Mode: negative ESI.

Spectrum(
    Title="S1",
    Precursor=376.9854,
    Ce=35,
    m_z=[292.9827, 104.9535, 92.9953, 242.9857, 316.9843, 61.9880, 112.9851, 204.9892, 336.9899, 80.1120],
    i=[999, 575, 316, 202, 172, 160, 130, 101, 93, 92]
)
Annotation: Likely inorganic or metal-containing ion. Confidence 0.80. Retention 9.4 min.

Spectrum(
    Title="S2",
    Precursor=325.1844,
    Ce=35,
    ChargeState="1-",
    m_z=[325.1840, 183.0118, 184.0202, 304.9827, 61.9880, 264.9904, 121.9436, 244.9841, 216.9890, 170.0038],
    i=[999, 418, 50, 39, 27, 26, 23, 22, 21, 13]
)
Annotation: [M-H]- of C18H30O3S; a weak lead is 4-dodecan-6-ylbenzenesulfonic acid, CCCCCCC(CCCCC)c1ccc(S(=O)(=O)O)cc1 or something close to it. A better scan would help confirm this. Confidence 0.51. Retention 9.4 min.
Chance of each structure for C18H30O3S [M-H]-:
4-dodecan-3-ylbenzenesulfonic acid, CCCCCCCCCC(CC)c1ccc(S(=O)(=O)O)cc1 (0.30)
4-dodecan-2-ylbenzenesulfonic acid, CCCCCCCCCCC(C)c1ccc(S(=O)(=O)O)cc1 (0.08)
4-dodecan-6-ylbenzenesulfonic acid, CCCCCCC(CCCCC)c1ccc(S(=O)(=O)O)cc1 (0.03)
4-(4,6,8-trimethylnonan-3-yl)benzenesulfonic acid, CCC(c1ccc(S(=O)(=O)O)cc1)C(C)CC(C)CC(C)C (0.03)
none of these (0.56)

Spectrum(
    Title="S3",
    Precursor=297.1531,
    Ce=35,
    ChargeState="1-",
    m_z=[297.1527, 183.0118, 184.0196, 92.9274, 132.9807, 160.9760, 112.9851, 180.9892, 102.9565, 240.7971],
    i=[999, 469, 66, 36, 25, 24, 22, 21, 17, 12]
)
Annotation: Best ion formula, uncertain: C16H25O3S-. A better scan would help confirm this. Confidence 0.70. Retention 9.4 min.
Chance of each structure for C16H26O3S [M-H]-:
4-decan-3-ylbenzenesulfonic acid, CCCCCCCC(CC)c1ccc(S(=O)(=O)O)cc1 (0.08)
C10-LAS, CCCCCCC(CCC)c1ccc(S(=O)(=O)O)cc1 (0.03)
none of these (0.89)

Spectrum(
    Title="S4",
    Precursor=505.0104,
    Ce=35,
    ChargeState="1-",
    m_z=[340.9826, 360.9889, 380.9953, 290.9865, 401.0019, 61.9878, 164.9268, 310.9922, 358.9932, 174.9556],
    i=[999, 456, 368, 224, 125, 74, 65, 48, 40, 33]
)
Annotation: Likely inorganic or metal-containing ion. Confidence 0.80. Retention 9.4 min.

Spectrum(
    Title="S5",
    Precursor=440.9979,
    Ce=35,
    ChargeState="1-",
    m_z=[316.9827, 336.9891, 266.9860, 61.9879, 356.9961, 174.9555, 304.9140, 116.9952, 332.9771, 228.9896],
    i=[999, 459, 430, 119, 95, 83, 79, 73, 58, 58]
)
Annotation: Likely inorganic or metal-containing ion. Confidence 0.80. Retention 9.4 min.

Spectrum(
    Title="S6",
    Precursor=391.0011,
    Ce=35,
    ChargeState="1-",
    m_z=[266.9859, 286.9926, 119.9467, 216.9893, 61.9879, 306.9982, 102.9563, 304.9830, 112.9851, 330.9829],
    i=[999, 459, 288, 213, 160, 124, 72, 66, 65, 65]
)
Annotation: Likely inorganic or metal-containing ion. A better scan would help confirm this. Confidence 0.78. Retention 9.4 min.

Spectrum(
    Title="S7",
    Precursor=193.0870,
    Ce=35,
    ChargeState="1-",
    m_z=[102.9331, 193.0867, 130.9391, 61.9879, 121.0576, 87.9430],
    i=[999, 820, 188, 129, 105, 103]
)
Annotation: Best ion formula, uncertain: C11H13O3-. A better scan would help confirm this. Much of the strong signal is not assigned to this ion. Retention 9.4 min.

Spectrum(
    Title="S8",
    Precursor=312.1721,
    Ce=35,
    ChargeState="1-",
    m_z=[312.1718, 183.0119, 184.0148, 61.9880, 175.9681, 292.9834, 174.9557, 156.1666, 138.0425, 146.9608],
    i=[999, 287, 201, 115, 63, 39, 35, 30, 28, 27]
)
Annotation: Ion formula C17H27O3S-; adduct and structure open. The selected precursor is its M+1 isotope peak. Retention 9.4 min.

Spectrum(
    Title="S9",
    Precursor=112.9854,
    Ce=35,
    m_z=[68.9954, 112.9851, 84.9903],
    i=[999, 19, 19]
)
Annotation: Losses from the precursor: CO2 to 68.9954. Likely Trifluoroacetic acid, O=C(O)C(F)(F)F (C2HF3O2, [M-H]-). Confidence 0.81. Retention 9.4 min.
Chance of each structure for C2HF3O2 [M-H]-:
Trifluoroacetic acid, O=C(O)C(F)(F)F (0.81)
none of these (0.19)

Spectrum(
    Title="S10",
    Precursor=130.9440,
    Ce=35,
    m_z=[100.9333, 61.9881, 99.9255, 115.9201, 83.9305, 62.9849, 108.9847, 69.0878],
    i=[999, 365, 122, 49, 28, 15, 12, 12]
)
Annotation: Likely inorganic or metal-containing ion. Confidence 0.80. Retention 9.4 min.

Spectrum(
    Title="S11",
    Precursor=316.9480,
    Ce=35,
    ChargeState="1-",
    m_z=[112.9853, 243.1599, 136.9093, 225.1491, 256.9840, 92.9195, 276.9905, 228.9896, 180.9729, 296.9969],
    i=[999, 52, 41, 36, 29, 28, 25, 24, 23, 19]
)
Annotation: Likely inorganic or metal-containing ion. Confidence 0.80. Retention 9.4 min.

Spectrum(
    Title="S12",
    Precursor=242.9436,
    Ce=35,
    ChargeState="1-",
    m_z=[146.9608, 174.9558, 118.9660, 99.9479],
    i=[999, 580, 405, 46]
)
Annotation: Likely inorganic or metal-containing ion. A better scan would help confirm this. Confidence 0.78. Retention 9.4 min.

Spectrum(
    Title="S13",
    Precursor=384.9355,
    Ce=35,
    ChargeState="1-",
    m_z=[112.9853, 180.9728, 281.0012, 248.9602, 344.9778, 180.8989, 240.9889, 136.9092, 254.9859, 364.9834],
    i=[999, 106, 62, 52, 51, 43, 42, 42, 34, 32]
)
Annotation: Likely salt cluster ion: C6O6F9Na2-. Confidence 0.96. The spectrum may be mixed. Retention 9.4 min.

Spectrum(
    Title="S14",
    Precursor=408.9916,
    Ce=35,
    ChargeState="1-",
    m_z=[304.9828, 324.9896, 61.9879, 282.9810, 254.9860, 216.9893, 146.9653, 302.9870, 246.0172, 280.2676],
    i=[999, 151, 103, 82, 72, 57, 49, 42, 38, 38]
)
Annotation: Likely inorganic or metal-containing ion. Confidence 0.80. Retention 9.4 min.

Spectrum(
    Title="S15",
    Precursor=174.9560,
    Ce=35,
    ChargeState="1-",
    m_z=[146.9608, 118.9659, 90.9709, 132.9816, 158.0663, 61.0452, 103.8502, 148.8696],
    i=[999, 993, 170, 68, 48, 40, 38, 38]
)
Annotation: Likely calcium adduct ion: CaC3H3O6-. Confidence 0.89. Retention 9.4 min.

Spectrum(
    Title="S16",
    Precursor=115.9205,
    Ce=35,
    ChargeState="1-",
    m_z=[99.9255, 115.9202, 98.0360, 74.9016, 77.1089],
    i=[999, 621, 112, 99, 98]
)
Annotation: Likely inorganic or metal-containing ion. Confidence 0.65. Retention 9.4 min.

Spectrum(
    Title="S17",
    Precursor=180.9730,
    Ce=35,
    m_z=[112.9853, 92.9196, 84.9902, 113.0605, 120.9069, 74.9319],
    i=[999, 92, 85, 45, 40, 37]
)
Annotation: Likely inorganic or metal-containing ion. Confidence 0.80. Retention 9.4 min.

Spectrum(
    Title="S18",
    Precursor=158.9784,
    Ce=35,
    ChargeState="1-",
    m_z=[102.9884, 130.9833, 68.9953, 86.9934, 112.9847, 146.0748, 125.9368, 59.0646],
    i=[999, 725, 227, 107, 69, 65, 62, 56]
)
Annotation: Likely magnesium adduct ion: MgC3H3O6-. A better scan would help confirm this. Confidence 0.84. Retention 9.4 min.

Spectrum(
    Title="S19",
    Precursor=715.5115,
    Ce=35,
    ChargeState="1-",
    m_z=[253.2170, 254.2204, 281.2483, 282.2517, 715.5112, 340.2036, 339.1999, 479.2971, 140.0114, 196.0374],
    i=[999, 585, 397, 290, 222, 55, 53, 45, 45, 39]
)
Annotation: Lipid PE 34:2 (C39H74NO8P, [M-H]-); chains and positions are not fixed. The selected precursor is its M+1 isotope peak. Confidence 0.91. Retention 9.4 min.

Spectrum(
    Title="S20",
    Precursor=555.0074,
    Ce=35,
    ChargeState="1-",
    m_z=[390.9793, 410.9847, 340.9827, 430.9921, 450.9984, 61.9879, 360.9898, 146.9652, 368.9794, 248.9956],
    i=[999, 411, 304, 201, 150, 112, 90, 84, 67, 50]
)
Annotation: Likely inorganic or metal-containing ion. Confidence 0.80. Retention 9.4 min.

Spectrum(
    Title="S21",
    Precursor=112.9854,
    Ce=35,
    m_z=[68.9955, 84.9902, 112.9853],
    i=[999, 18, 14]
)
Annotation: Losses from the precursor: CO2 to 68.9955. Likely Trifluoroacetic acid, O=C(O)C(F)(F)F (C2HF3O2, [M-H]-). Confidence 0.81. Retention 9.5 min.
Chance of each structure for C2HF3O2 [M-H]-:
Trifluoroacetic acid, O=C(O)C(F)(F)F (0.81)
none of these (0.19)

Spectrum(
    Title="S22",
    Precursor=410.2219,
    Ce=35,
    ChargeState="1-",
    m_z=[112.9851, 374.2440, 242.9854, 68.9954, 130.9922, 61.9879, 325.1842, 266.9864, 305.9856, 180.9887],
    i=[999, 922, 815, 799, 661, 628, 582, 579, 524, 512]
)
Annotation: Losses from the precursor: HCl to 374.2440. Best ion formula, uncertain: C21H33ClN3O3-. Another ion of the same compound would help confirm this. Much of the strong signal is not assigned to this ion. Retention 9.5 min.

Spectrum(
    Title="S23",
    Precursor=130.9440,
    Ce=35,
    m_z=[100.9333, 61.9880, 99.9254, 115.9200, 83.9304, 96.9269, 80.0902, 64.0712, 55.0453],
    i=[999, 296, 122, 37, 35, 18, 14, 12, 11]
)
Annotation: Likely inorganic or metal-containing ion. Confidence 0.80. Retention 9.5 min.

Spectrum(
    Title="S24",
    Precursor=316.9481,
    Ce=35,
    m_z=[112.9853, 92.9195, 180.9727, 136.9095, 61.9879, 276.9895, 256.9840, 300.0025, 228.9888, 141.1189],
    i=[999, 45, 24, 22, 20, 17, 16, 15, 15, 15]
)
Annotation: Likely inorganic or metal-containing ion. Confidence 0.80. Retention 9.5 min.

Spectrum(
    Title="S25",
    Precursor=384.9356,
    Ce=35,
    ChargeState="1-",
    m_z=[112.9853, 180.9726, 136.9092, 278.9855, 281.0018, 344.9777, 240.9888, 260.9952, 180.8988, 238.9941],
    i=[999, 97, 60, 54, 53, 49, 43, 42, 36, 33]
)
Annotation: Likely salt cluster ion: C6O6F9Na2-. Confidence 0.96. Retention 9.5 min.

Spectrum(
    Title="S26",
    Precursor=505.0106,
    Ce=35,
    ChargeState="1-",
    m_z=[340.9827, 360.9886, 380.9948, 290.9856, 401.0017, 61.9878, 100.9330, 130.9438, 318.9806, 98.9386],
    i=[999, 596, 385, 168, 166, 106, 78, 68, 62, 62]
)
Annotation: Likely inorganic or metal-containing ion. Confidence 0.80. Retention 9.5 min.

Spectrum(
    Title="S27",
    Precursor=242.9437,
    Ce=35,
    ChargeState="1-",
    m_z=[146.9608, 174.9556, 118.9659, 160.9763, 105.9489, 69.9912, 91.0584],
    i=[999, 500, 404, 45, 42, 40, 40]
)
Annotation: Likely inorganic or metal-containing ion. A better scan would help confirm this. Confidence 0.78. Retention 9.5 min.

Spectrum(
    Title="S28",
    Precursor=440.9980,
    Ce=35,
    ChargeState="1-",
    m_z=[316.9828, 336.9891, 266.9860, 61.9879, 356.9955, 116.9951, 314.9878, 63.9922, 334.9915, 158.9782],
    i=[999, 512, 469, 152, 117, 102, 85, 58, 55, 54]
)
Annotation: Likely inorganic or metal-containing ion. Confidence 0.80. Retention 9.5 min.

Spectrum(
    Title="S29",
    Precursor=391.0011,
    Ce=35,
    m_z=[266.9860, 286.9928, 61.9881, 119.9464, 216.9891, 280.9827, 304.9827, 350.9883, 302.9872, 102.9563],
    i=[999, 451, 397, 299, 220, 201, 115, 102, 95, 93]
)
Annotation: Likely inorganic or metal-containing ion. Confidence 0.80. Retention 9.5 min.

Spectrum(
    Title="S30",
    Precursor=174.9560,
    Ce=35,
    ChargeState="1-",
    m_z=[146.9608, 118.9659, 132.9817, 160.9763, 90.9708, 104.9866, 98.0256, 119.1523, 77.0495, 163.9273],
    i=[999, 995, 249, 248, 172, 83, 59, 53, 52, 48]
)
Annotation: Likely calcium adduct ion: CaC3H3O6-. Confidence 0.89. Retention 9.5 min.

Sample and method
Sample origin: Vibrio cholerae
Mass spectrometer: Thermo Fusion Orbitrap
Sample: strain: N16961 background; method: rp neg; material: bacterial cells; factor: mutanat; sample source: Bacterial origin
Title: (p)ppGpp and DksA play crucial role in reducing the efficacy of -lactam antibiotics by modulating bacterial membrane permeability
